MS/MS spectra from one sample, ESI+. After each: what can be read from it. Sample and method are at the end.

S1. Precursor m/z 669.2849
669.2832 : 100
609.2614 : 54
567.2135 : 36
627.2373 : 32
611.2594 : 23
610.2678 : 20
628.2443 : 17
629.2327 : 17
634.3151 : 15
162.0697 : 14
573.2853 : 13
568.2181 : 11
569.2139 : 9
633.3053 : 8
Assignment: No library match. No formula scored well. Neutral losses: HCl to 633.3053, C3H6 to 627.2373, C2H4O2 to 609.2614. RT 6.9 min.

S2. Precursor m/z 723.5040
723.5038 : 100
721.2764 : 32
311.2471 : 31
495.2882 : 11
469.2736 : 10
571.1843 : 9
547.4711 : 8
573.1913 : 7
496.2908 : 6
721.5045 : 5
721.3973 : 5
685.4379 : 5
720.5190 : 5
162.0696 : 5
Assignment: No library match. No formula scored well. Neutral losses: C6H8O6 to 547.4711. RT 6.9 min.

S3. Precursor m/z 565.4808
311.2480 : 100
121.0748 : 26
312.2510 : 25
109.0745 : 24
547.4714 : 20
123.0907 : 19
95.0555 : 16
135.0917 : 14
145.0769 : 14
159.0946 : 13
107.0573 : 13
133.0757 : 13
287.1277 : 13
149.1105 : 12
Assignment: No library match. No formula scored well. Small ions: 135.0917 C8H11N2+, 133.0757 C8H9N2+. RT 7.0 min.

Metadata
Sample origin: Moorena bouillonii
Instrument: impact HD
This injection: latitude and longitude as deposited: 13.44 N, 144.64 E; setting: Guam; extract: dichloromethane-methanol (2:1); material: cyanobacterial biomass; shrimp association: nonshrimp
Study: Moorena bouillonii extracts
Keywords: Cyanobacterium, Moorena bouillonii
Repository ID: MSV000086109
